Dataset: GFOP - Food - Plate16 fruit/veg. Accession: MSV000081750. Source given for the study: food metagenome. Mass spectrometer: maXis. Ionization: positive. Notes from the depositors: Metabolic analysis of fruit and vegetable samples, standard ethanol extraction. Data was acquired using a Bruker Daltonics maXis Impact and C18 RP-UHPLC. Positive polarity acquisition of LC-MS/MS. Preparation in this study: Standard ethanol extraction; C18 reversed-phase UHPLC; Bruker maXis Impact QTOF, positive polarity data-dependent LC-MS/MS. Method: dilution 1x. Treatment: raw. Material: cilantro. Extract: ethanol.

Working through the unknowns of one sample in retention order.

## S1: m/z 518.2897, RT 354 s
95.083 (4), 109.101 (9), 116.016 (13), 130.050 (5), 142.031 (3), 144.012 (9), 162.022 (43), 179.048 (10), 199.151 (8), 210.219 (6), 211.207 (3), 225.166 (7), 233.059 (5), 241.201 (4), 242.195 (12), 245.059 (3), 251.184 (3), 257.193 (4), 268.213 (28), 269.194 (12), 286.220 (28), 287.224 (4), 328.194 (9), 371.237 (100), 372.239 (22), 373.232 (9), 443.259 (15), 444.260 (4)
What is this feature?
Tentatively CCCCCCCCCCCCCC(=O)NC(CCC(=O)NC(CS)C(=O)NCC(=O)O)C(=O)O or a related isomer (C24H43N3O7S, [M+H]+). Estimated probability 0.50.
Peak formulas, by exact mass: 109.101 C8H13+; 116.016 C4H6NOS+; 130.050 C5H8NO3+; 144.012 C5H6NO2S+; 162.022 C5H8NO3S+; 179.048 C5H11N2O3S+; 199.151 C12H23S+; 225.166 C14H25S+; 269.194 C16H29OS+; 286.220 C16H32NOS+; 328.194 C17H30NO3S+; 371.237 C19H35N2O3S+; 373.232 C18H33N2O6+
Structure candidates for C24H43N3O7S [M+H]+, most likely first: CCCCCCCCCCCCCC(=O)NC(CCC(=O)NC(CS)C(=O)NCC(=O)O)C(=O)O (0.10); other (0.90)

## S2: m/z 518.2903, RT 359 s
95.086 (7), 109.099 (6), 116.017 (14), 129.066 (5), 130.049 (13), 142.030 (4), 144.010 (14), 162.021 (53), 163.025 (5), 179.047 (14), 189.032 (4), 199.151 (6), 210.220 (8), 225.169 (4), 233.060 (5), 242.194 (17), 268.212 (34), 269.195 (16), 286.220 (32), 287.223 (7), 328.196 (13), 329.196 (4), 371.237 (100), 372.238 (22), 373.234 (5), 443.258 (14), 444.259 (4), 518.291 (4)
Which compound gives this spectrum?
Tentatively CCCCCCCCCCCCCC(=O)NC(CCC(=O)NC(CS)C(=O)NCC(=O)O)C(=O)O or a related isomer (C24H43N3O7S, [M+H]+). Likely class: Carboxylic acids and derivatives. Estimated probability 0.50.
Peak formulas, by exact mass: 95.086 C7H11+; 116.017 C4H6NOS+; 129.066 C5H9N2O2+; 130.049 C5H8NO3+; 144.010 C5H6NO2S+; 162.021 C5H8NO3S+; 199.151 C12H23S+; 233.060 C16H9O2+; 286.220 C16H32NOS+; 371.237 C19H35N2O3S+; 373.234 C18H33N2O6+; 443.258 C22H39N2O5S+; 518.291 C24H44N3O7S+ (precursor)
Structure candidates for C24H43N3O7S [M+H]+, most likely first: CCCCCCCCCCCCCC(=O)NC(CCC(=O)NC(CS)C(=O)NCC(=O)O)C(=O)O (0.10); other (0.90)

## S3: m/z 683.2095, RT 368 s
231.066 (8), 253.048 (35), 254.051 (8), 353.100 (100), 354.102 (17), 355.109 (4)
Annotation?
Ion formula probably C36H36NaO12+. Estimated probability 0.65.
Peak formulas, by exact mass: 253.048 C15H9O4+

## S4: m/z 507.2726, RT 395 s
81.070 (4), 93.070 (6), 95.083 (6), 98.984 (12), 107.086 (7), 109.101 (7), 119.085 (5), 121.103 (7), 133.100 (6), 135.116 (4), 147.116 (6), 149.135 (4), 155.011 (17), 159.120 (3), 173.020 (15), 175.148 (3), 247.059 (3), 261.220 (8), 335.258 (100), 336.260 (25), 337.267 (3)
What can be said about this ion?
Probably LPG 18:3, C24H43O9P, as [M+H]+. Estimated probability 0.75.
Peak formulas, by exact mass: 81.070 C6H9+; 93.070 C7H9+; 98.984 H4O4P+; 107.086 C8H11+; 109.101 C8H13+; 119.085 C9H11+; 135.116 C10H15+; 147.116 C11H15+; 155.011 C3H8O5P+; 173.020 C3H10O6P+; 261.220 C18H29O+; 335.258 C21H35O3+

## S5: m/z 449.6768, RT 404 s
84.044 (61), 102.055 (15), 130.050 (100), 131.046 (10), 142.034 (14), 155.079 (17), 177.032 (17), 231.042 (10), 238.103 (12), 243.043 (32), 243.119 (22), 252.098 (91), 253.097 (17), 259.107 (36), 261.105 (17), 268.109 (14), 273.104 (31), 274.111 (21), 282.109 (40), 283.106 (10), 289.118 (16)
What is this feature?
Fragments with one fitting formula: 130.050 C5H8NO3+, 102.055 C4H8NO2+, 84.044 C4H6NO+. No confident formula. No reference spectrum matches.

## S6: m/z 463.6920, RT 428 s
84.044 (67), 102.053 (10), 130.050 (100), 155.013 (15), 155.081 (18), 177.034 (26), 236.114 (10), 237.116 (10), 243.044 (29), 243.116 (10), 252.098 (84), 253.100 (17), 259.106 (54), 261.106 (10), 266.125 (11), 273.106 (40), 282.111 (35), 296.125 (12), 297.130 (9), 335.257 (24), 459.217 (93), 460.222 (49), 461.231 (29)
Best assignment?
Fragments with one fitting formula: 155.081 C7H11N2O2+, 130.050 C5H8NO3+, 84.044 C4H6NO+. No confident formula. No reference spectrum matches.

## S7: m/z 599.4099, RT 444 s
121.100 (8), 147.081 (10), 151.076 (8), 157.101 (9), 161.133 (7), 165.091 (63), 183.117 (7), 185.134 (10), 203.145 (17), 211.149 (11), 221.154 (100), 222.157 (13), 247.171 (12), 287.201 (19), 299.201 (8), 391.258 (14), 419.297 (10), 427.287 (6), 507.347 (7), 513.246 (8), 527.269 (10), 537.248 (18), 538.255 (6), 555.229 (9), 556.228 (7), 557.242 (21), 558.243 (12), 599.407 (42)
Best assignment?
Fragments with one fitting formula: 165.091 C10H13O2+, 157.101 C12H13+, 151.076 C9H11O2+. No confident formula. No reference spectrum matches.

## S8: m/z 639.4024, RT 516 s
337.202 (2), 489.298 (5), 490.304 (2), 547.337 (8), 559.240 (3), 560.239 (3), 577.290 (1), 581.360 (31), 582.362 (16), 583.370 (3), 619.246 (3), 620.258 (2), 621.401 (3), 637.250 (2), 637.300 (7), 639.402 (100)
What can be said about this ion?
Ion formula probably C40H56NaO5+. This ion alone may not settle the call.

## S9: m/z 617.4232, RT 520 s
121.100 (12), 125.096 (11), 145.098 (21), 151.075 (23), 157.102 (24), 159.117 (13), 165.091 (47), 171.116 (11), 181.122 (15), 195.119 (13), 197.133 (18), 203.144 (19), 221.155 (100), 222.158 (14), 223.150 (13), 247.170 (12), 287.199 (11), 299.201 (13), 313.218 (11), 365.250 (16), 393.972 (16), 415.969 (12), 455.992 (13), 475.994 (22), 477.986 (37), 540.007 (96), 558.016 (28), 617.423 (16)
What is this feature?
Fragments with one fitting formula: 171.116 C13H15+, 165.091 C10H13O2+, 159.117 C12H15+, 151.075 C9H11O2+, 125.096 C8H13O+. No confident formula. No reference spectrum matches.

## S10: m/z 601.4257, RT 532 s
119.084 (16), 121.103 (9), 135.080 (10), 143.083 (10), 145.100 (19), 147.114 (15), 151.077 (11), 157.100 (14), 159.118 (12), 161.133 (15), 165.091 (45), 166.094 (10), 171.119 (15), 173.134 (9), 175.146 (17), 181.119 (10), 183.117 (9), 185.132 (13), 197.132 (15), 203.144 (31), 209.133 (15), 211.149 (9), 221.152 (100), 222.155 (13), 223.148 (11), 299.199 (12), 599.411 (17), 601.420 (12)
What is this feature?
Ion formula probably C40H57O4+. This spectrum alone may not be enough to confirm it. Estimated probability 0.61.
Peak formulas, by exact mass: 119.084 C9H11+; 135.080 C9H11O+; 157.100 C12H13+; 161.133 C12H17+; 165.091 C10H13O2+; 183.117 C14H15+; 185.132 C14H17+; 197.132 C15H17+; 221.152 C14H21O2+; 223.148 C17H19+; 299.199 C20H27O2+; 601.420 C40H57O4+ (precursor)

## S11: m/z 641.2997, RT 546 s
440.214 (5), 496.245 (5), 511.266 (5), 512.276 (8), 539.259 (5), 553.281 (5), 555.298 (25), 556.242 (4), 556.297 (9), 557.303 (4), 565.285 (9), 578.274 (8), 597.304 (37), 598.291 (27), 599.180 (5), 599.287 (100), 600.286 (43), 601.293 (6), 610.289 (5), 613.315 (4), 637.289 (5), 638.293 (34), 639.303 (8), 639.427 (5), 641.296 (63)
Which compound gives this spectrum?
Losses from the precursor: C2H2O to 599.287, HNCO to 598.291, C3H2O3 to 555.298. No confident formula. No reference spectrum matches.

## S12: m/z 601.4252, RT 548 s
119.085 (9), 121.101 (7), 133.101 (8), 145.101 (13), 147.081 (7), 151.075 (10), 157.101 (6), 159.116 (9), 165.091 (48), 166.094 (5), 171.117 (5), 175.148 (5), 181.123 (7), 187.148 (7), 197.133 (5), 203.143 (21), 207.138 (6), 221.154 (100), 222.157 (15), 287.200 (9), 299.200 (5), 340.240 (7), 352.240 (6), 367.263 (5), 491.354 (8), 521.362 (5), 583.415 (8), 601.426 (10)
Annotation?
Ion formula probably C40H57O4+. Estimated probability 0.79.
Peak formulas, by exact mass: 119.085 C9H11+; 121.101 C9H13+; 133.101 C10H13+; 145.101 C11H13+; 147.081 C10H11O+; 151.075 C9H11O2+; 157.101 C12H13+; 159.116 C12H15+; 165.091 C10H13O2+; 171.117 C13H15+; 175.148 C13H19+; 187.148 C14H19+; 197.133 C15H17+; 203.143 C14H19O+; 207.138 C13H19O2+; 221.154 C14H21O2+; 287.200 C19H27O2+; 299.200 C20H27O2+; 367.263 C25H35O2+; 521.362 C34H49O4+; 583.415 C40H55O3+; 601.426 C40H57O4+ (precursor)

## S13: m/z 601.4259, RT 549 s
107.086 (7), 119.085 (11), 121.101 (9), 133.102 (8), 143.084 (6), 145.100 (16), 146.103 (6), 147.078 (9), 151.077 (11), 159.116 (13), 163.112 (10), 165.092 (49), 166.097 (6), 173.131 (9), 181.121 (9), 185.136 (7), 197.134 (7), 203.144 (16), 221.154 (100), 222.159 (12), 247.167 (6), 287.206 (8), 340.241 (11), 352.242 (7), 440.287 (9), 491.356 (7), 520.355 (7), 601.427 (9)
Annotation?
Ion formula C40H57O4+; adduct and structure open. A better scan would help confirm this. Estimated probability 0.97.
Peak formulas, by exact mass: 107.086 C8H11+; 119.085 C9H11+; 121.101 C9H13+; 133.102 C10H13+; 145.100 C11H13+; 159.116 C12H15+; 163.112 C11H15O+; 181.121 C11H17O2+; 221.154 C14H21O2+; 601.427 C40H57O4+ (precursor)

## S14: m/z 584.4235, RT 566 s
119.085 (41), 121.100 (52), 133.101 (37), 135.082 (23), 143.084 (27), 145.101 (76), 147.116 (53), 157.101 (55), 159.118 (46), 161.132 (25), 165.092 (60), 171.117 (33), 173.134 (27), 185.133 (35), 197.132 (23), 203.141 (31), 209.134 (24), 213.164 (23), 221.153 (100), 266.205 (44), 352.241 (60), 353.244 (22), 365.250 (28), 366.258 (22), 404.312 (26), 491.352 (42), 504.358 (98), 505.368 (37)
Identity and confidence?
Fragments with one fitting formula: 171.117 C13H15+, 161.132 C12H17+, 157.101 C12H13+, 147.116 C11H15+, 145.101 C11H13+, 133.101 C10H13+, 119.085 C9H11+. No confident formula. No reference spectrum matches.

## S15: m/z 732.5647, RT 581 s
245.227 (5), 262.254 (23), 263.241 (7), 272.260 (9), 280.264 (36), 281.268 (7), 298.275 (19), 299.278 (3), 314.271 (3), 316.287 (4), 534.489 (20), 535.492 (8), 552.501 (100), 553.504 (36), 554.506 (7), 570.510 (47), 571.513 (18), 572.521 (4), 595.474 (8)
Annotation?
Ion formula C40H78NO10+; adduct and structure open.

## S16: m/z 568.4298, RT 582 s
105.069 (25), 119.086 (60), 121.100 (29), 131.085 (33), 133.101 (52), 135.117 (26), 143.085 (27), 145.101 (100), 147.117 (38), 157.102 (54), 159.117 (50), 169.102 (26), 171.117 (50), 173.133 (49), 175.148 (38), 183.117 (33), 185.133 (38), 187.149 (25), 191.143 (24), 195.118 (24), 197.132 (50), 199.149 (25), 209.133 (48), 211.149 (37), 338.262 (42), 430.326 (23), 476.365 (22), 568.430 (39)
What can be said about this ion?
Fragments with one fitting formula: 173.133 C13H17+, 171.117 C13H15+, 159.117 C12H15+, 147.117 C11H15+, 145.101 C11H13+, 143.085 C11H11+, 135.117 C10H15+, 133.101 C10H13+, 131.085 C10H11+, 121.100 C9H13+, 119.086 C9H11+, 105.069 C8H9+. No confident formula. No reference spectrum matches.

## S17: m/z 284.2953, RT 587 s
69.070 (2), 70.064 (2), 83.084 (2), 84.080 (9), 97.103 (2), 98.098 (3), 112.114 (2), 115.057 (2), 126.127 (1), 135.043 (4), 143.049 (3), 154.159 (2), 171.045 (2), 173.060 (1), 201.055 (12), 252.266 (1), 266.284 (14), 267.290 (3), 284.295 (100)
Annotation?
Likely formula C18H37NO ([M+H]+, ion C18H38NO+).

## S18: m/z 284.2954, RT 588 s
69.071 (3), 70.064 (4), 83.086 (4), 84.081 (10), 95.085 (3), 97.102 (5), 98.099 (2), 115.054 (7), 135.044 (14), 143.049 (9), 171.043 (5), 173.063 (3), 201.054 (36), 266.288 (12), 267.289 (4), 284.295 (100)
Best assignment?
Likely formula C18H37NO ([M+H]+, ion C18H38NO+).

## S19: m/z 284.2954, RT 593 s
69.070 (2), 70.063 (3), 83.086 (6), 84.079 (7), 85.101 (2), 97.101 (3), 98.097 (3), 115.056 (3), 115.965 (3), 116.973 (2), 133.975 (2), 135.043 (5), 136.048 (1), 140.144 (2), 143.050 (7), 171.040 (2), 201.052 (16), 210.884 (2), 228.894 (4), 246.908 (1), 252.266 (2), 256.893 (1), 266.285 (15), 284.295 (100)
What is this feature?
Likely formula C18H37NO ([M+H]+, ion C18H38NO+).
